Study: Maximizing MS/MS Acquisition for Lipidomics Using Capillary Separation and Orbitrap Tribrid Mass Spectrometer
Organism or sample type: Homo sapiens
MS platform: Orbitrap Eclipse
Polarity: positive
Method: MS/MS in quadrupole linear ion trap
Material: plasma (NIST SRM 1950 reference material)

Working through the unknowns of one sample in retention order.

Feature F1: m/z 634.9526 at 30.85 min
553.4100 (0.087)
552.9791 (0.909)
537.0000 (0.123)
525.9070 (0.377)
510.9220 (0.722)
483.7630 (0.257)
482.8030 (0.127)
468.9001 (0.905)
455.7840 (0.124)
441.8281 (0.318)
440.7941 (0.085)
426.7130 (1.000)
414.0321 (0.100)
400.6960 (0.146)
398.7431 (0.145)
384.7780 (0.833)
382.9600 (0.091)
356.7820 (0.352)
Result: Reads as inorganic or metal-containing ion.

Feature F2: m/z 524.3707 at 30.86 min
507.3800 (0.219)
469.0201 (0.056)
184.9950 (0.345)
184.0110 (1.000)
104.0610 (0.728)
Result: The ion is C26H55NO7P+. A better scan would help confirm this. Some main peaks are unassigned, so the spectrum may be mixed.

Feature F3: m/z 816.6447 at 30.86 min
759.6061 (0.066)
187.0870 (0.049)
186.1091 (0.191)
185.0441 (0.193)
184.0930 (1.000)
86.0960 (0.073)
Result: Best ion formula, uncertain: C46H91NO8P+. A better scan would help confirm this.

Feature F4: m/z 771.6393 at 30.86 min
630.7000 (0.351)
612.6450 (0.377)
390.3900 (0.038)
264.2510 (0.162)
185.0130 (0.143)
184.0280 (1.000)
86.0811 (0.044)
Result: Best ion formula, uncertain: C44H88N2O6P+. A better scan would help confirm this.

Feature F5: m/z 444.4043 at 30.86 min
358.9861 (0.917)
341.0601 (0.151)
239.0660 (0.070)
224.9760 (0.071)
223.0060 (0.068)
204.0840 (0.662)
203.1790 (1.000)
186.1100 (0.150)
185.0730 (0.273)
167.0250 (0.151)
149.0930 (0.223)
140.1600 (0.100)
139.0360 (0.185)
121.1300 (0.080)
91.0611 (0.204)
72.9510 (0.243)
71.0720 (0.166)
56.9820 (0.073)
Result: Best ion formula, uncertain: C26H54NO4+. Some main peaks are unassigned, so the spectrum may be mixed.

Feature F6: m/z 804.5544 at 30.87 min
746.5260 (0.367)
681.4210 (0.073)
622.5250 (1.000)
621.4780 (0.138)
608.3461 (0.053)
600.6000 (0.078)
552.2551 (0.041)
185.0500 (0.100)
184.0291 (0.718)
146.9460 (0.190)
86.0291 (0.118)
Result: The ion is C46H79NO8P+. A better scan would help confirm this.

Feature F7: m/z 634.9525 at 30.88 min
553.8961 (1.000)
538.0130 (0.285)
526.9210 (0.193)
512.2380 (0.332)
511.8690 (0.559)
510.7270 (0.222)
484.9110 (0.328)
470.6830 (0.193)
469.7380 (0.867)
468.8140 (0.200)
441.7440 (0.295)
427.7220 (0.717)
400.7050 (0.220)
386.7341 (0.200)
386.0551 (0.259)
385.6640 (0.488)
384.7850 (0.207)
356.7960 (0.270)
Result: Reads as inorganic or metal-containing ion.

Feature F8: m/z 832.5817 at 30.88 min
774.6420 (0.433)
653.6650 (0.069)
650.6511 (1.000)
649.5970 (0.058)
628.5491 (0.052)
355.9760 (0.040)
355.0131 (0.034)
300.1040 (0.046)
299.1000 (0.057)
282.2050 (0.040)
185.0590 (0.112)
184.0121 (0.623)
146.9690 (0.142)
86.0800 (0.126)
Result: Best ion formula, uncertain: C48H83NO8P+. A better scan would help confirm this. Some main peaks are unassigned, so the spectrum may be mixed.

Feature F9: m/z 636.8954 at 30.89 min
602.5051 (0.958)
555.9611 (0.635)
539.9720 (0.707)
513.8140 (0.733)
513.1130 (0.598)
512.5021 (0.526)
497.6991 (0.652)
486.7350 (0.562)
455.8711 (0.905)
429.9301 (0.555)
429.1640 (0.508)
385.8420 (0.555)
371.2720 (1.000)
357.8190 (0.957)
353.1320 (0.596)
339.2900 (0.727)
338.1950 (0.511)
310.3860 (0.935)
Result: Reads as inorganic or metal-containing ion.

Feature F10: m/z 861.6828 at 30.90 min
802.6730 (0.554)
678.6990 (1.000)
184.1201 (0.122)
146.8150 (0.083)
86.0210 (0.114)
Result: Likely the lipid SM 44:3;O2 (C49H95N2O6P, [M+Na]+). Another ion of the same compound would help confirm this.

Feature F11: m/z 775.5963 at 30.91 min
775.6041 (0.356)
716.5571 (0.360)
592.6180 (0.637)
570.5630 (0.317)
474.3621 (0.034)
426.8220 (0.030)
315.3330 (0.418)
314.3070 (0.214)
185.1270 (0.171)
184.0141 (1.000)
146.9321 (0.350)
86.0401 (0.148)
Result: Tentatively the lipid PC 34:2 (C42H80NO8P, [M+NH4]+).

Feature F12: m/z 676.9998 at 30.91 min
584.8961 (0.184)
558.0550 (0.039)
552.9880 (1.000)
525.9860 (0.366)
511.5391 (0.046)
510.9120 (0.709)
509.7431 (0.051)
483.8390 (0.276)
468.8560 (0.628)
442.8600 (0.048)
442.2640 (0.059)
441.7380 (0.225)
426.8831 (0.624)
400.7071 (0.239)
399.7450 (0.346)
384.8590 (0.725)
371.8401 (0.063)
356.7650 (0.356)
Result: Reads as inorganic or metal-containing ion.

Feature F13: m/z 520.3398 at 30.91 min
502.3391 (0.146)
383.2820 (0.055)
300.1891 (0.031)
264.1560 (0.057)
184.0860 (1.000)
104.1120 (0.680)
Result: Best ion formula, uncertain: C26H51NO7P+. Likely class: Glycerophospholipids.

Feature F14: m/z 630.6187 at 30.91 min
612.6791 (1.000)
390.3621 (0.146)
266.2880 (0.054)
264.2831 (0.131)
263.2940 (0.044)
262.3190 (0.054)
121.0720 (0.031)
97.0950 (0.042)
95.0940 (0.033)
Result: Best ion formula, uncertain: C42H80NO2+. A better scan would help confirm this. Some main peaks are unassigned, so the spectrum may be mixed.

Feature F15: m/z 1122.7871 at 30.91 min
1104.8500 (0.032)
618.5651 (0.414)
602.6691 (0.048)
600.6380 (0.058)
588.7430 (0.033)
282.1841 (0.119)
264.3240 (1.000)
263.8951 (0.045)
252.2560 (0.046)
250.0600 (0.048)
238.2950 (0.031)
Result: The ion is C59H112NO18+. A better scan would help confirm this. Some main peaks are unassigned, so the spectrum may be mixed.

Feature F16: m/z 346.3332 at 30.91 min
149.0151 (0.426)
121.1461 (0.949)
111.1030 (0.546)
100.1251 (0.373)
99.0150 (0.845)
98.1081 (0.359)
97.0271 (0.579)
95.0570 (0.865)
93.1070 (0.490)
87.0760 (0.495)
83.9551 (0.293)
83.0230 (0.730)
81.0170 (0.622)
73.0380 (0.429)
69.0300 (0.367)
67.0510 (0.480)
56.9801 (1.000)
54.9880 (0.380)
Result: No formula scored well. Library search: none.

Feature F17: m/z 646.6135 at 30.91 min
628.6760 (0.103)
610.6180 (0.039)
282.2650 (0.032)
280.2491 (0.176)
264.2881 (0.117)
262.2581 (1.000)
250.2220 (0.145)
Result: Best ion formula, uncertain: C42H80NO3+. Some main peaks are unassigned, so the spectrum may be mixed.

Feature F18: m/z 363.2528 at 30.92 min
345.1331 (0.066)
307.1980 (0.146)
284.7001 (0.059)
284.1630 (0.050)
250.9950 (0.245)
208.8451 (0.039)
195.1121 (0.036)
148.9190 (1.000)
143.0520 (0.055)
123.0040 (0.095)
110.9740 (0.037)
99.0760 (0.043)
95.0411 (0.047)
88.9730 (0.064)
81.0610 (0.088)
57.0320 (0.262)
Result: Best ion formula, uncertain: C22H35O4+. Some main peaks are unassigned, so the spectrum may be mixed.

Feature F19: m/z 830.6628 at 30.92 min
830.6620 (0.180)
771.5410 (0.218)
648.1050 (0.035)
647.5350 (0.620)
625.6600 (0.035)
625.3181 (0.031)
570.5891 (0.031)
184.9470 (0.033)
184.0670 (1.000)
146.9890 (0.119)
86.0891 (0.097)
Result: Best ion formula, uncertain: C47H93NO8P+. Some main peaks are unassigned, so the spectrum may be mixed.

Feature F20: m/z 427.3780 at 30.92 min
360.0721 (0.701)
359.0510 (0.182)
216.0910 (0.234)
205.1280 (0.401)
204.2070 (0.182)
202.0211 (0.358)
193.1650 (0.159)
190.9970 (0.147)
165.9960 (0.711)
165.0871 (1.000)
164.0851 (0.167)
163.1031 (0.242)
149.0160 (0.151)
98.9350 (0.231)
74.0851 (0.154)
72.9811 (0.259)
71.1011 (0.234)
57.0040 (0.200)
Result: The ion is C26H51O4+. A better scan would help confirm this. Some main peaks are unassigned, so the spectrum may be mixed.

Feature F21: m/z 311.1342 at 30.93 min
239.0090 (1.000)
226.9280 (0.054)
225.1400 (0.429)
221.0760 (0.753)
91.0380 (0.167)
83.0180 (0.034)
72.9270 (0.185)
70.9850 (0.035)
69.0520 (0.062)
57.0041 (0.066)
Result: Reads as siloxane background ion. A better scan would help confirm this.

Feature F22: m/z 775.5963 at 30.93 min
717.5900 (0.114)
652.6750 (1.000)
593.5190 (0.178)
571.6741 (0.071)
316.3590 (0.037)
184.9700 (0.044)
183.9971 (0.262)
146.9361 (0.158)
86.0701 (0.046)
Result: The ion is C42H84N2O8P+. Some main peaks are unassigned, so the spectrum may be mixed.

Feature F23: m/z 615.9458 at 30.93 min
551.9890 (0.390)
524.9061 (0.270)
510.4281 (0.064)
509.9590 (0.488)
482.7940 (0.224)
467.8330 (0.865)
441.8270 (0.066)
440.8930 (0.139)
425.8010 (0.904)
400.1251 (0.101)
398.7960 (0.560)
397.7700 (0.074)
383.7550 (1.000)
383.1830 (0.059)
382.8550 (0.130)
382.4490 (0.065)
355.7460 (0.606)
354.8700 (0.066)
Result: Reads as inorganic or metal-containing ion.

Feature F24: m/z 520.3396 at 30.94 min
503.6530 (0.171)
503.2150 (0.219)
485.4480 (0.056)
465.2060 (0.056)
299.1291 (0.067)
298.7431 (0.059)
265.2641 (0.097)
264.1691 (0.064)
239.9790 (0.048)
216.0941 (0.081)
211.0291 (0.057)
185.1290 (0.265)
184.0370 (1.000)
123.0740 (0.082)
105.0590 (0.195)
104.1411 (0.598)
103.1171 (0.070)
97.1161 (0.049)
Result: Best ion formula, uncertain: C26H51NO7P+. A better scan would help confirm this. Some main peaks are unassigned, so the spectrum may be mixed.

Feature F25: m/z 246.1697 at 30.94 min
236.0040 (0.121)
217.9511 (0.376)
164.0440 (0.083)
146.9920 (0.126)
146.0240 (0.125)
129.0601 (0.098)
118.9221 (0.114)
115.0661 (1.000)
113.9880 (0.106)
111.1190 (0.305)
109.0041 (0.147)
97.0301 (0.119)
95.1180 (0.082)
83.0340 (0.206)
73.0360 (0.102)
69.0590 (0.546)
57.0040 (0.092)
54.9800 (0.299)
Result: Best ion formula, uncertain: C12H24NO4+. A better scan would help confirm this. Some main peaks are unassigned, so the spectrum may be mixed.
